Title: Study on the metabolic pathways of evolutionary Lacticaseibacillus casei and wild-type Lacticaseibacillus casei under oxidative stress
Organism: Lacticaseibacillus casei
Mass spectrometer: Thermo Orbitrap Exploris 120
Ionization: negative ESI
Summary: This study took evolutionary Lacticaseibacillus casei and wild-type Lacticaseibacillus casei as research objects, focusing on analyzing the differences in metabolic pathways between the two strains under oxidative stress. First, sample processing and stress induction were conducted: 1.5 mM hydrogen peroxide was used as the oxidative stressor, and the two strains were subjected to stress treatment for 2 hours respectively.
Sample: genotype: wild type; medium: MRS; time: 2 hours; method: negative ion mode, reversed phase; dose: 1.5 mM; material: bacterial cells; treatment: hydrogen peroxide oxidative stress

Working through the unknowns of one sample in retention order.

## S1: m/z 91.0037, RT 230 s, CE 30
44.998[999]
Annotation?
Ion formula probably C2H3O4-. Estimated probability 0.89.
Assigned peaks: 44.998 = CHO2- (CH2O2 lost)

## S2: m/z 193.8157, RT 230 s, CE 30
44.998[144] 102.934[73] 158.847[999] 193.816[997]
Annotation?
Likely inorganic or metal-containing ion. Estimated probability 0.80.

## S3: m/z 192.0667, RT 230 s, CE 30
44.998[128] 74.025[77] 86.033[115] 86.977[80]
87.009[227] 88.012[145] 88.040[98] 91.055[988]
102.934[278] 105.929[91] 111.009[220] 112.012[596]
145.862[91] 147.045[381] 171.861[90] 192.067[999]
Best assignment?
Tentatively N-Formyl-phenylalanine, O=CNC(Cc1ccccc1)C(=O)O (C10H11NO3, [M-H]-). Estimated probability 0.60.
Chance of each structure for C10H11NO3 [M-H]-: N-Formyl-phenylalanine, O=CNC(Cc1ccccc1)C(=O)O, p=0.60; (1-formamido-2-phenylethyl) formate, O=CNC(Cc1ccccc1)OC=O, p=0.07; not listed, p=0.33
Assigned peaks: 44.998 = CHO2-; 74.025 = C2H4NO2-; 87.009 = C3H3O3-; 88.040 = C3H6NO2-; 91.055 = C7H7-; 111.009 = C5H3O3- (C5H7N lost); 147.045 = C9H7O2- (CH3NO lost); 192.067 = C10H10NO3- precursor

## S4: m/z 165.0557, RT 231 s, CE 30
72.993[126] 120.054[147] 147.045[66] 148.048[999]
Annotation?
Composition C9H9O3-; not identified further. Some main peaks are unassigned, so the spectrum may be mixed.

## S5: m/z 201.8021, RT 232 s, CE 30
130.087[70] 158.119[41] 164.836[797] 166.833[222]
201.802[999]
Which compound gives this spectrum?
Likely inorganic or metal-containing ion. This scan alone may not settle the call. Estimated probability 0.78.

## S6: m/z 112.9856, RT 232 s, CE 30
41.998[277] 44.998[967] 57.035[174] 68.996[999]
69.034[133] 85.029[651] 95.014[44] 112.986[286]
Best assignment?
Tentatively Trifluoroacetic acid, O=C(O)C(F)(F)F (C2HF3O2, [M-H]-). Some main peaks are unassigned, so the spectrum may be mixed. The spectrum may be mixed.

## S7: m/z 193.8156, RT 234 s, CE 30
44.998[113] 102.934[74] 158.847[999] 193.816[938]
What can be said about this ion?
Likely inorganic or metal-containing ion. This scan alone may not settle the call. Estimated probability 0.78.

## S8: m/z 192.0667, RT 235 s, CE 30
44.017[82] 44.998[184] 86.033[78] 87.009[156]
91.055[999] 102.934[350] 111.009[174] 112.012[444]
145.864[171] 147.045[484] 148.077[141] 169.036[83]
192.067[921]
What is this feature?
Tentatively N-Formyl-phenylalanine, O=CNC(Cc1ccccc1)C(=O)O (C10H11NO3, [M-H]-). Estimated probability 0.61.
Chance of each structure for C10H11NO3 [M-H]-: N-Formyl-phenylalanine, O=CNC(Cc1ccccc1)C(=O)O, p=0.61; (1-formamido-2-phenylethyl) formate, O=CNC(Cc1ccccc1)OC=O, p=0.07; not listed, p=0.32
Assigned peaks: 44.998 = CHO2-; 87.009 = C3H3O3-; 91.055 = C7H7-; 111.009 = C5H3O3- (C5H7N lost); 147.045 = C9H7O2- (CH3NO lost); 148.077 = C9H10NO- (CO2 lost); 192.067 = C10H10NO3- precursor

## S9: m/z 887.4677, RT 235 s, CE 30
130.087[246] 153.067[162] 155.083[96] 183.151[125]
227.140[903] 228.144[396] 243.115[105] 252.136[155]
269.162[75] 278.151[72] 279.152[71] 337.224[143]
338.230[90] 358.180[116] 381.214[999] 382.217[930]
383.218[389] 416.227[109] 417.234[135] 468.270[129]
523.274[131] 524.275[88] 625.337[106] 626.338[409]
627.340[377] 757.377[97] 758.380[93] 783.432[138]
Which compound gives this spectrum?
Likely formula C46H64N8O10 ([M-H]-, ion C46H63N8O10-). Estimated probability 0.71.
Assigned peaks: 130.087 = C6H12NO2-; 153.067 = C7H9N2O2-; 155.083 = C7H11N2O2-; 183.151 = C10H19N2O-; 227.140 = C11H19N2O3-; 243.115 = C14H15N2O2-; 252.136 = C12H18N3O3-; 269.162 = C12H21N4O3-; 278.151 = C14H20N3O3-; 338.230 = C14H32N3O6-; 381.214 = C18H29N4O5-; 382.217 = C27H28NO-; 416.227 = C16H30N7O6-; 417.234 = C30H29N2-; 468.270 = C35H34N-; 523.274 = C20H39N6O10-

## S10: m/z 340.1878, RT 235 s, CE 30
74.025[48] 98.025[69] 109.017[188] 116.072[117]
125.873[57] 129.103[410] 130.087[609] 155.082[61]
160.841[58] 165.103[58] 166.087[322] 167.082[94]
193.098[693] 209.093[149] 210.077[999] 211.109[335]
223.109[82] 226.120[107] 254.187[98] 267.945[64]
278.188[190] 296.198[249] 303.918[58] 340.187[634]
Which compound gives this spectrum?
Likely formula C16H27N3O5 ([M-H]-, ion C16H26N3O5-). This scan alone may not settle the call. Estimated probability 0.91.
Assigned peaks: 74.025 = C2H4NO2-; 98.025 = C4H4NO2-; 109.017 = C5H3NO2-•; 116.072 = C5H10NO2-; 129.103 = C6H13N2O-; 130.087 = C6H12NO2-; 155.082 = C7H11N2O2-; 165.103 = C9H13N2O-; 166.087 = C9H12NO2-; 167.082 = C8H11N2O2-; 193.098 = C10H13N2O2-; 209.093 = C10H13N2O3-; 210.077 = C10H12NO4-; 211.109 = C10H15N2O3-; 223.109 = C11H15N2O3-; 226.120 = C10H16N3O3-; 254.187 = C13H24N3O2- (C3H2O3 lost); 278.188 = C15H24N3O2- (CH2O3 lost); 296.198 = C15H26N3O3- (CO2 lost); 340.187 = C16H26N3O5- precursor

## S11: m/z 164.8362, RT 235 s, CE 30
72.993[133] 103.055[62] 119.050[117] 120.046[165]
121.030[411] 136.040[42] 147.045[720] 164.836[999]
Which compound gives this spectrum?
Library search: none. No confident formula. The spectrum may be mixed.

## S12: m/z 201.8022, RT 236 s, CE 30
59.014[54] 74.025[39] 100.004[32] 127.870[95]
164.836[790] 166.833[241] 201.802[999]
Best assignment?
Likely inorganic or metal-containing ion. Estimated probability 0.80.

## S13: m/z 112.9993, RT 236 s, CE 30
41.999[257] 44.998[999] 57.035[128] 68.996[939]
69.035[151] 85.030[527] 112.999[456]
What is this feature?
Likely formula C3H2N2O3 ([M-H]-, ion C3HN2O3-). The spectrum may be mixed.

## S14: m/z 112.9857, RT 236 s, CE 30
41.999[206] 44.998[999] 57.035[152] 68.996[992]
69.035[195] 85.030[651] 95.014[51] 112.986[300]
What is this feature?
Composition C2F3O2-; not identified further.

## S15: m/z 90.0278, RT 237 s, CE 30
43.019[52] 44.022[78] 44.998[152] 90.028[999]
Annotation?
Composition C3H5O3-; not identified further. The selected precursor is its M+1 isotope peak. Estimated probability 0.98.

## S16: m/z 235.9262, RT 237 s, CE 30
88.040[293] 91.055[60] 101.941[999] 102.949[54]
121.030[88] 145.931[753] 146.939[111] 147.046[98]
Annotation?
Likely inorganic or metal-containing ion. Estimated probability 0.80.

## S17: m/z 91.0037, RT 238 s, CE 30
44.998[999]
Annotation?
Composition C2H3O4-; not identified further. This scan alone may not settle the call. Estimated probability 0.92.
Assigned peaks: 44.998 = CHO2- (CH2O2 lost)

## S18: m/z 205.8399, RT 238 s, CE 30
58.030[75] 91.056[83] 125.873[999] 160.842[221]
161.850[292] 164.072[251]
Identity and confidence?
Likely inorganic or metal-containing ion. Estimated probability 0.80.

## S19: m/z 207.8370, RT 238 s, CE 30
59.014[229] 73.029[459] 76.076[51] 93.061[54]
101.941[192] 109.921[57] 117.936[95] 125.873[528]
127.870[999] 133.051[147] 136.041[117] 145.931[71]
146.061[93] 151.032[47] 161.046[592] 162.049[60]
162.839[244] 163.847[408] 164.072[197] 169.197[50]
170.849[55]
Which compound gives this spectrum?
Likely inorganic or metal-containing ion. Estimated probability 0.80. The spectrum may be mixed.
